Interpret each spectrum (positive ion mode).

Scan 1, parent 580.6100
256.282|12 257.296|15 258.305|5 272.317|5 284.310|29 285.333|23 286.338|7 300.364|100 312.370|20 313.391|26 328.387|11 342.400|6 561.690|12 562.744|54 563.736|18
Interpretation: Likely inorganic or metal-containing ion. This scan alone may not settle the call. Retention 67.9 min.

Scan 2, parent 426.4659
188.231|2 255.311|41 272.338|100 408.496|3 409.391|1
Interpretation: Ion formula probably C28H60NO+. Some main peaks are unassigned, so the spectrum may be mixed. Retention 67.5 min.

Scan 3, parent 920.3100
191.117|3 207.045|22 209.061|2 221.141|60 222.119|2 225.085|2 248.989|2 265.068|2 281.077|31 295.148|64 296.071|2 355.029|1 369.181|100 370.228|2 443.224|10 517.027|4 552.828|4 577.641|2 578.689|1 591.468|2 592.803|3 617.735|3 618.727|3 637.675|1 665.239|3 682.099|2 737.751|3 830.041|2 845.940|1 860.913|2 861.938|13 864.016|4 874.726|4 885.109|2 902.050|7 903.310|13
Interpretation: Likely siloxane background ion. This scan alone may not settle the call. Retention 67.6 min.

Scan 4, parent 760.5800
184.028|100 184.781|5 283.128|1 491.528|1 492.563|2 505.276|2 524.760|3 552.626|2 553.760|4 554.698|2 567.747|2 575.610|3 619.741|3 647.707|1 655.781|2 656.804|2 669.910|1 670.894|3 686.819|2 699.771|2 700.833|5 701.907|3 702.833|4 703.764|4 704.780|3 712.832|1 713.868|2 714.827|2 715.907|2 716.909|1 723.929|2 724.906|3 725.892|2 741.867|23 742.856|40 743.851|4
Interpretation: Ion formula probably C42H83NO8P+. Likely class: Glycerophospholipids. This scan alone may not settle the call. Retention 67.8 min.
Peak assignments: 184.028 C8H9O3P+•

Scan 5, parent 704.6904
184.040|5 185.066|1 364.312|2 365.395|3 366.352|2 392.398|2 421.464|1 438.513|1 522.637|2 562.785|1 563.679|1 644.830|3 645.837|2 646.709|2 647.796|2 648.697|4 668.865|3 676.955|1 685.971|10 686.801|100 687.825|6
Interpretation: Ion formula probably C46H90NO3+. This ion alone may not settle the call. Some main peaks are unassigned, so the spectrum may be mixed. Retention 67.4 min.

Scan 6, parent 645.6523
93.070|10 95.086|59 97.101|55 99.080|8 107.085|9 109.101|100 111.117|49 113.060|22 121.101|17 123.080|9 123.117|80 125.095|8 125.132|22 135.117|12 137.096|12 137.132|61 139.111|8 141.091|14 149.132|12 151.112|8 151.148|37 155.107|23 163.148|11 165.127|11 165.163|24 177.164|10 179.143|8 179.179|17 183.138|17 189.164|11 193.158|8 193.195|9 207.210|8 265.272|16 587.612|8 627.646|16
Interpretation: Ion formula probably C44H85O2+. Retention 67.5 min.
Peak assignments: 627.646 C44H83O+; 587.612 C41H79O+; 207.210 C15H27+; 193.195 C14H25+; 193.158 C13H21O+; 189.164 C14H21+; 183.138 C11H19O2+; 179.179 C13H23+; 179.143 C12H19O+; 177.164 C13H21+; 165.163 C12H21+; 165.127 C11H17O+; 163.148 C12H19+; 155.107 C9H15O2+; 151.148 C11H19+; 151.112 C10H15O+; 149.132 C11H17+; 141.091 C8H13O2+; 139.111 C9H15O+; 137.132 C10H17+; 137.096 C9H13O+; 135.117 C10H15+; 125.132 C9H17+; 125.095 C8H13O+; 123.117 C9H15+; 123.080 C8H11O+; 121.101 C9H13+; 113.060 C6H9O2+; 111.117 C8H15+; 109.101 C8H13+; 107.085 C8H11+; 99.080 C6H11O+; 97.101 C7H13+; 95.086 C7H11+; 93.070 C7H9+

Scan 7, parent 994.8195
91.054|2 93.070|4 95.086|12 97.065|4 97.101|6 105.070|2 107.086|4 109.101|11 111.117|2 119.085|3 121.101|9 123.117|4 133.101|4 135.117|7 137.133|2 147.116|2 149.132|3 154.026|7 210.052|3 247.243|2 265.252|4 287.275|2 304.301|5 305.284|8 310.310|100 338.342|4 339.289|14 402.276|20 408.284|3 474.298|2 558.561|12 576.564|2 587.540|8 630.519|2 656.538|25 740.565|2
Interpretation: Likely formula C59H112NO8P ([M+H]+, ion C59H113NO8P+). Retention 67.6 min.
Peak assignments: 656.538 C38H75NO5P+; 587.540 C39H71O3+; 558.561 C38H72NO+; 339.289 C21H39O3+; 310.310 C20H40NO+; 305.284 C21H37O+; 304.301 C21H38N+; 265.252 C18H33O+; 154.026 C3H9NO4P+; 135.117 C10H15+; 123.117 C9H15+; 121.101 C9H13+; 109.101 C8H13+; 97.101 C7H13+; 97.065 C6H9O+; 95.086 C7H11+
Candidates for C59H112NO8P [M+H]+, with the chance of each: CCCCCCC=CCCCCCCCCCC(=O)OC(COC=CCCCCCCC=CCCCCCCCC)COP(=O)(O)OCCNC(=O)CCCCCCCCCCCCCCCCC: 30%; something else: 70%

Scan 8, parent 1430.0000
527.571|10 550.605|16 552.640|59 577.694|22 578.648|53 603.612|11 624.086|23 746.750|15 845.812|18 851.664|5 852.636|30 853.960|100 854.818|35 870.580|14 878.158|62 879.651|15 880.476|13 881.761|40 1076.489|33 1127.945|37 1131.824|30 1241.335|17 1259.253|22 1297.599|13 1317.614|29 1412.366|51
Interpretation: Ion formula probably C79H147O17P2+. This ion alone may not settle the call. Some main peaks are unassigned, so the spectrum may be mixed. Retention 67.3 min.

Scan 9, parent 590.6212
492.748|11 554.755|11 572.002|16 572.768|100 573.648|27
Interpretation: Ion formula probably C40H80NO+. Retention 67.8 min.

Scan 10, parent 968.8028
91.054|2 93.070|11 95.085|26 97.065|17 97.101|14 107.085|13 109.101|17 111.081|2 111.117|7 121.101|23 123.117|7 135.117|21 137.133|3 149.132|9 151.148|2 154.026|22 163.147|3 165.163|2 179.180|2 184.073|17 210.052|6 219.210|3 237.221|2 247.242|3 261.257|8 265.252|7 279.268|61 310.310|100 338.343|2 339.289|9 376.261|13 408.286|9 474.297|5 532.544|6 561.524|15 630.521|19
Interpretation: Likely formula C57H110NO8P ([M+H]+, ion C57H111NO8P+). Retention 67.5 min.
Peak assignments: 630.521 C36H73NO5P+; 561.524 C37H69O3+; 408.286 C20H43NO5P+; 339.289 C21H39O3+; 310.310 C20H40NO+; 279.268 C19H35O+; 265.252 C18H33O+; 261.257 C19H33+; 210.052 C6H13NO5P+; 184.073 C5H15NO4P+; 154.026 C3H9NO4P+; 149.132 C11H17+; 135.117 C10H15+; 123.117 C9H15+; 121.101 C9H13+; 111.117 C8H15+; 109.101 C8H13+; 107.085 C8H11+; 97.101 C7H13+; 97.065 C6H9O+; 95.085 C7H11+; 93.070 C7H9+
Candidates for C57H110NO8P [M+H]+, with the chance of each: CCCCCCCCC=CCCCCCCCC(=O)OC(COC=CCCCCCCCCCCCCCC)COP(=O)(O)OCCNC(=O)CCCCCCCCCCCCCCCCC: 10%; something else: 90%

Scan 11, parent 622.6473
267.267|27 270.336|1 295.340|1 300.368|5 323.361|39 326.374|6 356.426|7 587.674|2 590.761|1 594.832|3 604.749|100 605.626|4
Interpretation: Ion formula probably C41H84NO2+. Some main peaks are unassigned, so the spectrum may be mixed. Retention 67.8 min.

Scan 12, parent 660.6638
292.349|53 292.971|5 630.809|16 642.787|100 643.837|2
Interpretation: Ion formula C44H86NO2+; adduct and structure open. This scan alone may not settle the call. Some main peaks are unassigned, so the spectrum may be mixed. Retention 67.4 min.

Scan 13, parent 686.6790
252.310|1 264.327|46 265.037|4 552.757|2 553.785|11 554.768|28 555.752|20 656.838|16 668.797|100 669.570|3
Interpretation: Ion formula C46H88NO2+; adduct and structure open. This scan alone may not settle the call. Some main peaks are unassigned, so the spectrum may be mixed. Retention 67.4 min.

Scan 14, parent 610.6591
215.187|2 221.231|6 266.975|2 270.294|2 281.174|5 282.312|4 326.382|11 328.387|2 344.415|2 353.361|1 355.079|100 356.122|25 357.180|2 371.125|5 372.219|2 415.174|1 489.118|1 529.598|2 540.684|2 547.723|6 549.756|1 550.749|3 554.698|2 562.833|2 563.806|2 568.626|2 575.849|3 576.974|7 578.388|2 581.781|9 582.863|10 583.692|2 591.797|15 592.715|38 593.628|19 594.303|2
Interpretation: Likely siloxane background ion. This scan alone may not settle the call. Retention 67.4 min.

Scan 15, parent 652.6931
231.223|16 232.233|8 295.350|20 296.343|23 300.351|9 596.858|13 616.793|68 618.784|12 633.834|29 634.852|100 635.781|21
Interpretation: Likely inorganic or metal-containing ion. This scan alone may not settle the call. Retention 67.8 min.

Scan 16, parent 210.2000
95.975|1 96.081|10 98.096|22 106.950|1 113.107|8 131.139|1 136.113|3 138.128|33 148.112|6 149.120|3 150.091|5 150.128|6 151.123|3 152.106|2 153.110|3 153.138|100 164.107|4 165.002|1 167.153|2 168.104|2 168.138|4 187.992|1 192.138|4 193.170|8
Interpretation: No annotation. Retention 67.5 min.

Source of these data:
Species: Homo sapiens
MS platform: LTQ Orbitrap Velos
Treatment: mock infection
Material: primary human airway epithelial cells
Time: 36 h
Method: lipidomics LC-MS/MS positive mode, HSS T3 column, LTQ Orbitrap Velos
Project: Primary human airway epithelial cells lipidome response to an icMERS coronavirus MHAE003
